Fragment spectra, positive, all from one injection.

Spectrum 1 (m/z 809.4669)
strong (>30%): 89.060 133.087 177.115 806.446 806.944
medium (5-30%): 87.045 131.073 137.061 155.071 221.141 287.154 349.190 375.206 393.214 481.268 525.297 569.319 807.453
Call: Low-mass fragments fit 89.060 C4H9O2+, 87.045 C4H7O2+. Possible markers: 89.060 (polyethylene glycol unit). Formula: undetermined. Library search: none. Retention 4.4 min.

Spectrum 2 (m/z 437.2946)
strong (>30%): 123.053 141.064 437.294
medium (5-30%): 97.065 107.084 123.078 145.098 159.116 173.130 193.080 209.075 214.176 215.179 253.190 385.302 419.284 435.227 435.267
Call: Precursor loses H2O to 419.284. Best ion formula, uncertain: C24H41N2O5+. A better scan would help confirm this. Retention 5.2 min.

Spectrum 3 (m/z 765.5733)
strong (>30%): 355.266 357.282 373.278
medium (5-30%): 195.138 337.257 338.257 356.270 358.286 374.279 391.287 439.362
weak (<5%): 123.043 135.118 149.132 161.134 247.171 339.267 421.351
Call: Main product ions: 391.287 C24H39O4+, 355.266 C24H35O2+. C48H77O7+; most likely C48H76O7 as [M+H]+. No structure assigned. Retention 5.6 min.

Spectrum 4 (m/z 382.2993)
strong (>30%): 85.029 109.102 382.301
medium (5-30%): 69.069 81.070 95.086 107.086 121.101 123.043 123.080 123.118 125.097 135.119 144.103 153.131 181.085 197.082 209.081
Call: Low-mass fragments fit 123.118 C9H15+, 109.102 C8H13+, 85.029 C4H5O2+. Formula: undetermined. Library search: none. Retention 5.7 min.

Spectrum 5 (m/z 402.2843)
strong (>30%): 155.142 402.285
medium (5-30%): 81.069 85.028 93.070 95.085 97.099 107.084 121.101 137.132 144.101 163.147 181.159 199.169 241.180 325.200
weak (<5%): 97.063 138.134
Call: Main product ions: 163.147 C12H19+, 155.142 C10H19O+, 137.132 C10H17+, 95.085 C7H11+. C21H40NO6+; most likely C21H39NO6 as [M+H]+. No structure assigned. Retention 4.9 min.

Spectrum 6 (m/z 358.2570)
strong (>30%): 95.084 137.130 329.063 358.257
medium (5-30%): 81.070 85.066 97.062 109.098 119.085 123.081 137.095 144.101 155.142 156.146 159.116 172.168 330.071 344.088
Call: C19H36NO5+; most likely C19H35NO5 as [M+H]+. No structure assigned. A better scan would help confirm this. Retention 5.0 min.

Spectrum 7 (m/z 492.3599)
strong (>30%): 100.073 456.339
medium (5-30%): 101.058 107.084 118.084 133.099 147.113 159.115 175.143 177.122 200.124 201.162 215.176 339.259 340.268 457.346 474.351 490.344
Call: Precursor loses H2O to 474.351, 2 H2O to 456.339. Formula: undetermined. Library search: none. Retention 5.2 min.

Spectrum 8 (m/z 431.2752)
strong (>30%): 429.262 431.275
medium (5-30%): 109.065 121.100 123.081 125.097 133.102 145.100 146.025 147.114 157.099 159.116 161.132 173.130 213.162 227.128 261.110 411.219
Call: Ranked ion formulas (unconfirmed): C21H39N2O7+ 0.11. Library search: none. Retention 4.9 min.

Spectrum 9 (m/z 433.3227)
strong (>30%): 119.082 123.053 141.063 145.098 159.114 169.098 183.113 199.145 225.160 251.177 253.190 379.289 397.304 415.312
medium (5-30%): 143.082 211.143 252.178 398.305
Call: Precursor loses H2O to 415.312, 2 H2O to 397.304, 3 H2O to 379.289. Formula: undetermined. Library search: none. Retention 5.1 min.

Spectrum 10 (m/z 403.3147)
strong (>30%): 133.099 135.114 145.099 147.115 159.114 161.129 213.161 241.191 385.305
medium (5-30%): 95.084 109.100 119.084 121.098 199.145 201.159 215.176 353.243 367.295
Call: Precursor loses H2O to 385.305, 2 H2O to 367.295. Formula: undetermined. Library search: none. Retention 4.8 min.

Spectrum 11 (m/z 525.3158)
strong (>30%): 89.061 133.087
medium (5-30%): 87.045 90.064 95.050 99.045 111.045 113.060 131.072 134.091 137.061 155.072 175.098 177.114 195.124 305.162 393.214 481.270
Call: Low-mass fragments fit 89.061 C4H9O2+, 87.045 C4H7O2+. Possible markers: 89.061 (polyethylene glycol unit). Formula: undetermined. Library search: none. Retention 4.4 min.

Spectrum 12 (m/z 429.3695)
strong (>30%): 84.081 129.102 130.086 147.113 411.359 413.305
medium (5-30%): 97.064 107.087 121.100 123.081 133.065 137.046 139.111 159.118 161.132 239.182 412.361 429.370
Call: Precursor loses H2O to 411.359. Low-mass fragments fit 107.087 C8H11+, 84.081 C5H10N+. Possible markers: 84.081 (lysine or pipecolate immonium). Ranked ion formulas (unconfirmed): C24H49N2O4+ 0.44. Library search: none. Retention 5.5 min.

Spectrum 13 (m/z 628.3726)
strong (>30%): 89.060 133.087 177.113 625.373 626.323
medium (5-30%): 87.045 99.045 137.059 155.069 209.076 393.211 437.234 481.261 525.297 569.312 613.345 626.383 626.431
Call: Low-mass fragments fit 89.060 C4H9O2+, 87.045 C4H7O2+. Possible markers: 89.060 (polyethylene glycol unit). Formula: undetermined. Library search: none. Retention 4.5 min.

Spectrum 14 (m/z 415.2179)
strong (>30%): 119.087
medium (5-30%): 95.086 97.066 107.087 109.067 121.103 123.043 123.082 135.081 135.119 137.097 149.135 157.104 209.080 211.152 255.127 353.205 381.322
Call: Low-mass fragments fit 107.087 C8H11+, 97.066 C6H9O+, 95.086 C7H11+. Formula: undetermined. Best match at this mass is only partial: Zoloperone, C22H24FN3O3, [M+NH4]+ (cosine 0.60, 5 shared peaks). Retention 5.8 min.

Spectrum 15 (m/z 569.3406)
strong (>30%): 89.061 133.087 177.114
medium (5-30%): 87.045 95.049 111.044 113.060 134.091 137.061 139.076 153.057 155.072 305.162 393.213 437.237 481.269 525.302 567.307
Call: Low-mass fragments fit 89.061 C4H9O2+, 87.045 C4H7O2+. Possible markers: 89.061 (polyethylene glycol unit). Formula: undetermined. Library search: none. Retention 4.5 min.

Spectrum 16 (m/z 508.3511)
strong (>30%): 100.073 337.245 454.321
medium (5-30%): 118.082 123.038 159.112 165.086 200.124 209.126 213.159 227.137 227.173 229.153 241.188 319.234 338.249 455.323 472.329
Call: Precursor loses 2 H2O to 472.329, 3 H2O to 454.321. Formula: undetermined. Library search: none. Retention 4.7 min.

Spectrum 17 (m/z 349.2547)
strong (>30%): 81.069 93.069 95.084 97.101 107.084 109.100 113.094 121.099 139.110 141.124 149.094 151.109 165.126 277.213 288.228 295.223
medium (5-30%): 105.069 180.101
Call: Precursor loses 3 H2O to 295.223. C18H37O6+; most likely C18H36O6 as [M+H]+. No structure assigned. A better scan would help confirm this. Retention 4.8 min.
Possible structures for C18H36O6 [M+H]+ (probability): 24% 9,10,12,13-Tetrahydroxyoctadecanoic acid, CCCCCC(O)C(O)CC(O)C(O)CCCCCCCC(=O)O | 5% Tetrasclerol E, CCCC(O)C(O)CCC(O)C(O)CCCCCCCCC(=O)O | 71% none of these

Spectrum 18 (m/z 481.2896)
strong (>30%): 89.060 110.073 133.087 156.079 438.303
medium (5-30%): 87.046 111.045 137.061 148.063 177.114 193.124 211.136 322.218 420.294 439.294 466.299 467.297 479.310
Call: Low-mass fragments fit 89.060 C4H9O2+. Possible markers: 89.060 (polyethylene glycol unit). Formula: undetermined. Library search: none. Retention 4.4 min.

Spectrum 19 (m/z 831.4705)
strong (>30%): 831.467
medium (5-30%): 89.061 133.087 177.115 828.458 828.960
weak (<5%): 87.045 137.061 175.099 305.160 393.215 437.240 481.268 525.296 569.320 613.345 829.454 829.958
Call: Low-mass fragments fit 89.061 C4H9O2+, 87.045 C4H7O2+. Possible markers: 89.061 (polyethylene glycol unit). Formula: undetermined. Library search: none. Retention 4.4 min.

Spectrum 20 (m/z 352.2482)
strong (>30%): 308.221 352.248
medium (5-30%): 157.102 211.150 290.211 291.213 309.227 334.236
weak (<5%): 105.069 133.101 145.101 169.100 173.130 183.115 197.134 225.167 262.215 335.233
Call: Precursor loses H2O to 334.236. Peaks explained: 334.236 C20H32NO3+, 308.221 C18H30NO3+, 290.211 C18H28NO2+, 157.102 C12H13+. Best ion formula, uncertain: C20H34NO4+. Retention 4.6 min.

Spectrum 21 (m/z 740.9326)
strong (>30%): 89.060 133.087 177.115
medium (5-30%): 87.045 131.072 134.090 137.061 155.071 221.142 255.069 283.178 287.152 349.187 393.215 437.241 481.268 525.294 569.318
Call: Low-mass fragments fit 89.060 C4H9O2+, 87.045 C4H7O2+. Possible markers: 89.060 (polyethylene glycol unit). Formula: undetermined. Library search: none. Retention 4.4 min.

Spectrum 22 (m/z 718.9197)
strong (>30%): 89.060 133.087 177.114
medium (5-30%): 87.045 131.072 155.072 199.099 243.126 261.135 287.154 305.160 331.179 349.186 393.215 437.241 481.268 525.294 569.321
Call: Low-mass fragments fit 89.060 C4H9O2+, 87.045 C4H7O2+. Possible markers: 89.060 (polyethylene glycol unit). Formula: undetermined. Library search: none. Retention 4.3 min.

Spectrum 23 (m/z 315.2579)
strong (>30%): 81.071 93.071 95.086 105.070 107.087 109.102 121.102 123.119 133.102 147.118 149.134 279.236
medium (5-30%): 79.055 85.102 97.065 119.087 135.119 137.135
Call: Precursor loses 2 H2O to 279.236. Low-mass fragments fit 109.102 C8H13+, 95.086 C7H11+, 81.071 C6H9+. Formula: undetermined. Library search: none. Retention 5.8 min.

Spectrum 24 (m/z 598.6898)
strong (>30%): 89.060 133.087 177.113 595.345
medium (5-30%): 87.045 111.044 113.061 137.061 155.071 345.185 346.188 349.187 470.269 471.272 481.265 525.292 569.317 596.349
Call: Low-mass fragments fit 113.061 C6H9O2+, 89.060 C4H9O2+, 87.045 C4H7O2+. Possible markers: 89.060 (polyethylene glycol unit). Formula: undetermined. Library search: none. Retention 4.5 min.

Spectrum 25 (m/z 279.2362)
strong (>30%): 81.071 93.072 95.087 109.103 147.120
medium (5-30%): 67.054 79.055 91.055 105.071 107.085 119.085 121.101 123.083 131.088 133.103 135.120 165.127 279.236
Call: Low-mass fragments fit 109.103 C8H13+, 95.087 C7H11+, 79.055 C6H7+. Formula: undetermined. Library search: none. Retention 5.8 min.

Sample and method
Organism: Homo sapiens
MS platform: maXis
Material: feces (swab extract)
Method: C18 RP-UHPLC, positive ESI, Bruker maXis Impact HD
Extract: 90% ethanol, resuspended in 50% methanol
Study: feeding study
MassIVE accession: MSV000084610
